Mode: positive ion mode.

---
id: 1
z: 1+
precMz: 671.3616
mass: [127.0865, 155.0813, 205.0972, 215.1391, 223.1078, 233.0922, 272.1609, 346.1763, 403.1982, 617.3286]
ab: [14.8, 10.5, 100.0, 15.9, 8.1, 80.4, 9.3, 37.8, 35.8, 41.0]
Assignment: Precursor loses 3 H2O to 617.3286. Fragments with one fitting formula: 155.0813 C7H11N2O2+, 127.0865 C6H11N2O+. No formula scored well. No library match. Eluted at 225 s.

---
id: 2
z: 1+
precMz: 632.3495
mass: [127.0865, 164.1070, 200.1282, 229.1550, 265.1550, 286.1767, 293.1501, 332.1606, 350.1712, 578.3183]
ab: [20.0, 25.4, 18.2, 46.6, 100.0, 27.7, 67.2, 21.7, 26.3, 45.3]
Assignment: Precursor loses 3 H2O to 578.3183. Fragments with one fitting formula: 164.1070 C10H14NO+, 127.0865 C6H11N2O+. Formula candidates: C28H50N5O11+, score 0.10. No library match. Eluted at 225 s.

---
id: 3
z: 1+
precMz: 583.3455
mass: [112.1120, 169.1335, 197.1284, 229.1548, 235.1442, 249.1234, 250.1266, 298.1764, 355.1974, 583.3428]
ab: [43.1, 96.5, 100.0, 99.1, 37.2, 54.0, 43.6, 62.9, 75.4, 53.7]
annotation: ["C7H14N+", "C9H17N2O+", "C10H17N2O2+", "C11H21N2O3+", "C13H19N2O2+", "C13H17N2O3+", null, "C14H24N3O4+", "C16H27N4O5+", "C27H47N6O8+ (precursor)"]
Assignment: C27H47N6O8+; most likely C27H46N6O8 as [M+H]+. No structure assigned. Estimated probability 0.71. Eluted at 226 s.

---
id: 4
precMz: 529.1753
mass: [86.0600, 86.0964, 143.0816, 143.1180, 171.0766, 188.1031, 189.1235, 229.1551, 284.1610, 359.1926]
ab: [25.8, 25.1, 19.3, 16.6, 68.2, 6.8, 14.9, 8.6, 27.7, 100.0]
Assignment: Fragments with one fitting formula: 171.0766 C7H11N2O3+, 143.1180 C7H15N2O+, 143.0816 C6H11N2O2+, 86.0964 C5H12N+, 86.0600 C4H8NO+. Possible markers: 86.0964 (leucine or isoleucine immonium). Formula candidates: C25H29N4O7S+, score 0.10. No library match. Eluted at 226 s.

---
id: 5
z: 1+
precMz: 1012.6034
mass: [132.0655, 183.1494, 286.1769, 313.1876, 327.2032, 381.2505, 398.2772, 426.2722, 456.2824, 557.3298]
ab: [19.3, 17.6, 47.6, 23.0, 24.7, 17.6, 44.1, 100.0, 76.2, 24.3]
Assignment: Fragments with one fitting formula: 132.0655 C5H10NO3+. No formula scored well. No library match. Eluted at 226 s.

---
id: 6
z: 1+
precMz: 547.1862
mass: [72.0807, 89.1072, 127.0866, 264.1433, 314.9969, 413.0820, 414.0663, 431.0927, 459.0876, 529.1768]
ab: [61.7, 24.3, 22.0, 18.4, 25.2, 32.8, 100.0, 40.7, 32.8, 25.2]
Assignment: Formula candidates: C23H25F2N8O6+, score 0.74; C25H31N4O8S+, score 0.26. Top candidate: [M+H]+ of C23H24F2N8O6. Assuming C23H25F2N8O6+: peaks explained: 529.1768 C23H23F2N8O5+, 459.0876 C19H13F2N6O6+, 127.0866 C6H11N2O+, 89.1072 C4H13N2+, 72.0807 C4H10N+. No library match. Eluted at 226 s.

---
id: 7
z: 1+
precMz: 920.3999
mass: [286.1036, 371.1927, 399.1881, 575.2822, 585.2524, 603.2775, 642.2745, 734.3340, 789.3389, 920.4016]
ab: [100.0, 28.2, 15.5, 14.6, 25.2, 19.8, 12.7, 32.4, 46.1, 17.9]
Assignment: No formula scored well. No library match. Eluted at 227 s.

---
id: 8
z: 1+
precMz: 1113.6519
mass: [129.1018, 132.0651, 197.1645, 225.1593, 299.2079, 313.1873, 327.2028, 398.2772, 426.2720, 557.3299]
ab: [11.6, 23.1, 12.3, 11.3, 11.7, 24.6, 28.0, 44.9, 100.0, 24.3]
annotation: ["C6H13N2O+", "C5H10NO3+", "C11H21N2O+", "C12H21N2O2+", "C14H27N4O3+", "C14H25N4O4+", null, null, null, null]
Assignment: C50H89N12O16+; most likely C25H44N6O8 as [2M+H]+. No structure assigned. Another ion of the same compound would help confirm this. Estimated probability 0.73. Eluted at 227 s.

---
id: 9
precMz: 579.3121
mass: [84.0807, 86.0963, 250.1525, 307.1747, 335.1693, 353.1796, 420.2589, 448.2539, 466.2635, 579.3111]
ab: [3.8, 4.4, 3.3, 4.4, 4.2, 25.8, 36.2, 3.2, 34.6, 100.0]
annotation: ["C5H10N+", "C5H12N+", "C11H21N3NaO2+", null, null, "C14H26N4NaO5+", null, "C20H35N5NaO5+", "C20H37N5NaO6+", "C25H44N6NaO8+ (precursor)"]
Assignment: Best ion formula, uncertain: C25H44N6NaO8+. Another ion of the same compound would help confirm this. Estimated probability 0.71. Eluted at 227 s.

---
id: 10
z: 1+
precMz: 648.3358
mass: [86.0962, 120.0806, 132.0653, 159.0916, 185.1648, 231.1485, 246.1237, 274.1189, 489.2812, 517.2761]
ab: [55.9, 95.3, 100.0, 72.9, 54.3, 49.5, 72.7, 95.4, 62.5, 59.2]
annotation: ["C5H12N+", "C8H10N+", "C5H10NO3+", "C10H11N2+", "C10H21N2O+", "C14H19N2O+", "C13H16N3O2+", "C14H16N3O3+", null, null]
Assignment: Best ion formula, uncertain: C28H47N7NaO9+. Another ion of the same compound would help confirm this. Estimated probability 0.80. Eluted at 227 s.

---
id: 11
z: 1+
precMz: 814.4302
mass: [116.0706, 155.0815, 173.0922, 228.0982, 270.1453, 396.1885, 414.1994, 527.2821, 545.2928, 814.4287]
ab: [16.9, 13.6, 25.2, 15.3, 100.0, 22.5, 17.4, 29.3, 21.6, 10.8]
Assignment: Fragments with one fitting formula: 173.0922 C7H13N2O3+, 155.0815 C7H11N2O2+, 116.0706 C5H10NO2+. No formula scored well. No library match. Eluted at 228 s.

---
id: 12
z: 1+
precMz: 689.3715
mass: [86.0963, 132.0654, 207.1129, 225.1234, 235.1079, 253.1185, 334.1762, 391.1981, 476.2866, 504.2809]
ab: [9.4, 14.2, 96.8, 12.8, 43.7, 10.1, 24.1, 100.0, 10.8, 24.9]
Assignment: Fragments with one fitting formula: 132.0654 C5H10NO3+, 86.0963 C5H12N+. No formula scored well. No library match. Eluted at 229 s.

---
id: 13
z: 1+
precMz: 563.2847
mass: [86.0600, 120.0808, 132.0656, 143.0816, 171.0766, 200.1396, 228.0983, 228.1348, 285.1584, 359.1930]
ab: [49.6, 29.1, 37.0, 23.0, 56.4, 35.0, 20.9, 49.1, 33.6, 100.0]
annotation: ["C4H8NO+", "C8H10N+", "C5H10NO3+", "C6H11N2O2+", "C7H11N2O3+", "C9H18N3O2+", "C9H14N3O4+", "C10H18N3O3+", "C15H19N5O+•", "C15H27N4O6+"]
Assignment: Best ion formula, uncertain: C26H39N6O8+. Another ion of the same compound would help confirm this. Estimated probability 0.55. Eluted at 230 s.

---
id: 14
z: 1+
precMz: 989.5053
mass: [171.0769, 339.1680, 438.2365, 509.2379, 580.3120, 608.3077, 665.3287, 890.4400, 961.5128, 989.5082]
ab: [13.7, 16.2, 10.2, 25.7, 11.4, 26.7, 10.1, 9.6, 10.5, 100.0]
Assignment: Fragments with one fitting formula: 171.0769 C7H11N2O3+. No formula scored well. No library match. Eluted at 230 s.

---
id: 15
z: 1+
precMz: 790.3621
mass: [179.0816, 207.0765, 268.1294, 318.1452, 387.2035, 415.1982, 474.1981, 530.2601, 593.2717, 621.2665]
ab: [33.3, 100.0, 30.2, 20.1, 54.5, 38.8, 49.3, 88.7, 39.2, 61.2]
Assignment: No formula scored well. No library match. Eluted at 230 s.

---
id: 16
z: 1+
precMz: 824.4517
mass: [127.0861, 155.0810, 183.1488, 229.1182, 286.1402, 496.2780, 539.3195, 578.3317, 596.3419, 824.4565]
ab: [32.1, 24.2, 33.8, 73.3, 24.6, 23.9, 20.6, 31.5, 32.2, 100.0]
annotation: ["C6H11N2O+", "C7H11N2O2+", "C10H19N2O+", "C10H17N2O4+", "C12H20N3O5+", null, null, null, null, "C37H62N9O12+ (precursor)"]
Assignment: C37H62N9O12+; most likely C37H61N9O12 as [M+H]+. No structure assigned. Estimated probability 0.79. Eluted at 231 s.

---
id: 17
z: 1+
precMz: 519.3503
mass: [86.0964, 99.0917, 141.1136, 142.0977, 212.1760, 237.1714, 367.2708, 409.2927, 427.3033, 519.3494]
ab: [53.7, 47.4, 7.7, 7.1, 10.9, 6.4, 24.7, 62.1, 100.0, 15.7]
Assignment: Fragments with one fitting formula: 142.0977 C6H12N3O+, 141.1136 C6H13N4+, 99.0917 C5H11N2+, 86.0964 C5H12N+. Possible markers: 86.0964 (leucine or isoleucine immonium). Formula candidates: C23H47N6O7+, score 0.45. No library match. Eluted at 231 s.

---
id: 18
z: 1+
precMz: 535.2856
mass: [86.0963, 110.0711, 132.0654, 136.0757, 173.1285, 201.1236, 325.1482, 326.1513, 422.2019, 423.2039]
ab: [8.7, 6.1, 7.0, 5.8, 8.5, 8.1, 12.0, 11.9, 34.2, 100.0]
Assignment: Ion formula C23H40N6NaO7+; adduct and structure open. Another ion of the same compound would help confirm this. Eluted at 231 s.

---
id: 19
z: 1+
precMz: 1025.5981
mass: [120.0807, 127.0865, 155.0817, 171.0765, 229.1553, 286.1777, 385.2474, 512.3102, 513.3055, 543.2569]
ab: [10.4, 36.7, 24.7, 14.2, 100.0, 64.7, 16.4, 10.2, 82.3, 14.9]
annotation: ["C8H10N+", "C6H11N2O+", "C7H11N2O2+", "C7H11N2O3+", "C11H21N2O3+", "C14H20N7+", null, null, null, null]
Assignment: C46H81N12O14+; most likely C23H40N6O7 as [2M+H]+. No structure assigned. Another ion of the same compound would help confirm this. Estimated probability 0.72. Eluted at 232 s.

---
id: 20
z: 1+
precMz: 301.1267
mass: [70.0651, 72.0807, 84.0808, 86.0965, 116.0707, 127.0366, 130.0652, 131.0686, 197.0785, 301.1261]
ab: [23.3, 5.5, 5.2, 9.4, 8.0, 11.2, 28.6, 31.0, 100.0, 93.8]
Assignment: Fragments with one fitting formula: 130.0652 C9H8N+, 116.0707 C5H10NO2+, 86.0965 C5H12N+, 84.0808 C5H10N+, 72.0807 C4H10N+, 70.0651 C4H8N+. Possible markers: 130.0652 (indole methylene), 70.0651 (proline immonium). No formula scored well. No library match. Eluted at 233 s.

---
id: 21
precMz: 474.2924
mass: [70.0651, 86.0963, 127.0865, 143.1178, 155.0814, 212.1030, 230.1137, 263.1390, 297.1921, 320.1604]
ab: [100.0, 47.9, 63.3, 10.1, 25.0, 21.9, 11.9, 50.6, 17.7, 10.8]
annotation: ["C4H8N+", "C5H12N+", "C6H11N2O+", "C7H15N2O+", "C7H11N2O2+", "C9H14N3O3+", "C9H16N3O4+", null, null, null]
Assignment: Best ion formula, uncertain: C21H40N5O7+. Estimated probability 0.63. Eluted at 233 s.

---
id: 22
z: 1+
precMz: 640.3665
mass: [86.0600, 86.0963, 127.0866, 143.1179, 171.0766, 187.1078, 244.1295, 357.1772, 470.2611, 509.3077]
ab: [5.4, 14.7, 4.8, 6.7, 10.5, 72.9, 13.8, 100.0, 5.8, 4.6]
annotation: ["C4H8NO+", "C5H12N+", "C6H11N2O+", "C7H15N2O+", "C7H11N2O3+", "C8H15N2O3+", "C10H18N3O4+", "C15H25N4O6+", "C21H36N5O7+", "C24H41N6O6+"]
Assignment: C29H50N7O9+; most likely C29H49N7O9 as [M+H]+. No structure assigned. This scan alone may not settle the call. Estimated probability 0.80. Eluted at 234 s.

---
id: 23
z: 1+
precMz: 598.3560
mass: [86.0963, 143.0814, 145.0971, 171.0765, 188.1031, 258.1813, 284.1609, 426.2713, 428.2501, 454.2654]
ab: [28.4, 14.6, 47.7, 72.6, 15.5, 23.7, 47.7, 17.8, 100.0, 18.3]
annotation: ["C5H12N+", "C6H11N2O2+", "C6H13N2O2+", "C7H11N2O3+", "C7H14N3O3+", "C12H24N3O3+", "C13H22N3O4+", "C20H36N5O5+", "C19H34N5O6+", "C21H36N5O6+"]
Assignment: C27H48N7O8+; most likely C27H47N7O8 as [M+H]+. No structure assigned. Estimated probability 0.81. Eluted at 234 s.

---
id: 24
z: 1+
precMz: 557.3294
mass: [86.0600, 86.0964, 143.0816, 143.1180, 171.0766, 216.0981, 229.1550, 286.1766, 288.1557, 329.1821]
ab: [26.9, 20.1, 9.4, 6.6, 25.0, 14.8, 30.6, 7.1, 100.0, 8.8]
annotation: ["C4H8NO+", "C5H12N+", "C6H11N2O2+", "C7H15N2O+", "C7H11N2O3+", "C8H14N3O4+", "C11H21N2O3+", "C13H24N3O4+", "C12H22N3O5+", "C14H25N4O5+"]
Assignment: C25H45N6O8+; most likely C25H44N6O8 as [M+H]+. No structure assigned. Estimated probability 0.77. Eluted at 235 s.

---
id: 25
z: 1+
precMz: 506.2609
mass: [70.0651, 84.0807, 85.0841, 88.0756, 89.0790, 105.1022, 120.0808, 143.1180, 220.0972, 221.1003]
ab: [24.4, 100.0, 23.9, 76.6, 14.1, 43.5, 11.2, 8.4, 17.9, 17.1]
annotation: ["C4H8N+", "C5H10N+", null, "C4H10NO+", null, "C4H13N2O+", "C8H10N+", "C7H15N2O+", "C12H14NO3+", null]
Assignment: Best ion formula, uncertain: C24H36N5O7+. Another ion of the same compound would help confirm this. Estimated probability 0.78. Eluted at 235 s.

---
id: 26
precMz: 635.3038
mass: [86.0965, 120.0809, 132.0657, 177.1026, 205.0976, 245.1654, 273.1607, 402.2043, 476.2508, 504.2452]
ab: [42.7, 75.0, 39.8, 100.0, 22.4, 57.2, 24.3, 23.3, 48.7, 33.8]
annotation: ["C5H12N+", "C8H10N+", "C5H10NO3+", "C10H13N2O+", "C11H13N2O2+", "C15H21N2O+", "C16H21N2O2+", "C23H30O6+•", null, "C24H34N5O7+"]
Assignment: Best ion formula, uncertain: C29H43N6O10+. This scan alone may not settle the call. Estimated probability 0.77. Eluted at 236 s.
Ranked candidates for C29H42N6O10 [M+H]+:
- CC(=O)NC(CCC(N)=O)C(=O)NC(C)C(=O)NC(CC(=O)O)C(=O)NC(CC(C)C)C(=O)NC(Cc1ccccc1)C(=O)O (0.14)
- CC(=O)NC(CCC(N)=O)C(=O)NC(CC(C)C)C(=O)NC(CC(=O)O)C(=O)NC(C)C(=O)NC(Cc1ccccc1)C(=O)O (0.06)
- not listed (0.80)

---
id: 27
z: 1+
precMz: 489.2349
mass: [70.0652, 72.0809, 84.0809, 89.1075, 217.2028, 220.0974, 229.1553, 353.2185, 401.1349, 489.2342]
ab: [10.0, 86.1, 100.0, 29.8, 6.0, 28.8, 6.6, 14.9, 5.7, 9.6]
annotation: ["C4H8N+", "C4H10N+", "C5H10N+", "C4H13N2+", "C10H25N4O+", "C12H14NO3+", "C11H21N2O3+", "C17H29N4O4+", "C20H21N2O7+ loss of C4H12N2", "C24H33N4O7+ (precursor)"]
Assignment: Likely Cepaciachelin, NCCCCNC(=O)C(CCCCNC(=O)c1cccc(O)c1O)NC(=O)c1cccc(O)c1O (C24H32N4O7, [M+H]+). Class: Benzene and substituted derivatives. Estimated probability 0.73. Eluted at 237 s.
Ranked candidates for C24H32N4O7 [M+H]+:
- Cepaciachelin, NCCCCNC(=O)C(CCCCNC(=O)c1cccc(O)c1O)NC(=O)c1cccc(O)c1O (0.73)
- not listed (0.27)

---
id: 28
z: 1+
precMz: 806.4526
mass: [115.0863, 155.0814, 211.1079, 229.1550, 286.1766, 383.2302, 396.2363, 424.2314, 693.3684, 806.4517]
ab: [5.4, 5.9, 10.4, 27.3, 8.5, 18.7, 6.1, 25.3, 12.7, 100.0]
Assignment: Fragments with one fitting formula: 155.0814 C7H11N2O2+, 115.0863 C5H11N2O+. No formula scored well. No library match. Eluted at 237 s.

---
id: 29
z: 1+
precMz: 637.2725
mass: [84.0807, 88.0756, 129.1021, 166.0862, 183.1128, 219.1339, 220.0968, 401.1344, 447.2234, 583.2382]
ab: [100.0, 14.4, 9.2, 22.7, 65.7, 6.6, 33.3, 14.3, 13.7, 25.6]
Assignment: Fragments with one fitting formula: 129.1021 C6H13N2O+, 88.0756 C4H10NO+, 84.0807 C5H10N+. Possible markers: 84.0807 (lysine or pipecolate immonium). Formula candidates: C29H41N4O12+, score 0.42. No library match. Eluted at 237 s.

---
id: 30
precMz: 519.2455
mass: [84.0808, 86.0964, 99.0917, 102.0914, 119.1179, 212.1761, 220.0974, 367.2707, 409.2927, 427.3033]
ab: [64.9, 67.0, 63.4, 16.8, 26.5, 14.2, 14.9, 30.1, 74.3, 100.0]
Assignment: Fragments with one fitting formula: 119.1179 C5H15N2O+, 102.0914 C5H12NO+, 99.0917 C5H11N2+, 86.0964 C5H12N+, 84.0808 C5H10N+. Possible markers: 86.0964 (leucine or isoleucine immonium), 84.0808 (lysine or pipecolate immonium). No formula scored well. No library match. Eluted at 238 s.

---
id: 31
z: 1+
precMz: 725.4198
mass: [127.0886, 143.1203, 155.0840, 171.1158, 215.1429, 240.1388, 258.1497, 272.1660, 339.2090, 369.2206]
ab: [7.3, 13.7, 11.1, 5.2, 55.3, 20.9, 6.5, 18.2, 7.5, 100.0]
annotation: [null, null, null, null, "C15H19O+", "C16H18NO+", "C16H20NO2+", null, "C10H27N8O5+", null]
Assignment: Best ion formula, uncertain: C33H57N8O10+. Another ion of the same compound would help confirm this. Estimated probability 0.61. Eluted at 238 s.

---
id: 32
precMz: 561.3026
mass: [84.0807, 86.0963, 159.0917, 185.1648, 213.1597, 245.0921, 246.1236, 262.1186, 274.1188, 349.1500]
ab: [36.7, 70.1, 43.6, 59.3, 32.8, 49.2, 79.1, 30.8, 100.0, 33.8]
annotation: ["C5H10N+", "C5H12N+", "C10H11N2+", "C10H21N2O+", "C11H21N2O2+", "C13H13N2O3+", "C13H16N3O2+", "C13H16N3O3+", "C14H16N3O3+", null]
Assignment: Best ion formula, uncertain: C25H42N6NaO7+. Another ion of the same compound would help confirm this. Estimated probability 0.66. Eluted at 239 s.

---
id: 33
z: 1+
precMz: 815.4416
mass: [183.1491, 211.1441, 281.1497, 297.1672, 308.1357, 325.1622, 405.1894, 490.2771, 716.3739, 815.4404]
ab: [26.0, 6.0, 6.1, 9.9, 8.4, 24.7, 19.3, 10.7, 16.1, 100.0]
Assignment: No formula scored well. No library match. Eluted at 239 s.

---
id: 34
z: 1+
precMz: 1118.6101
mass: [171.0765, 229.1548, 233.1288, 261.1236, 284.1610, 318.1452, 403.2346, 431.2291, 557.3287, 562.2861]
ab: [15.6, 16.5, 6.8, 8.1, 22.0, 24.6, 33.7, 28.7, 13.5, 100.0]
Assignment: Fragments with one fitting formula: 171.0765 C7H11N2O3+. No formula scored well. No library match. Eluted at 239 s.

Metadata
Sample origin: Burkholderia
Instrument: Orbitrap ID-X
Method: Orbitrap ID-X LC-MS/MS
Medium: 2S4G
Extract: butanol
Data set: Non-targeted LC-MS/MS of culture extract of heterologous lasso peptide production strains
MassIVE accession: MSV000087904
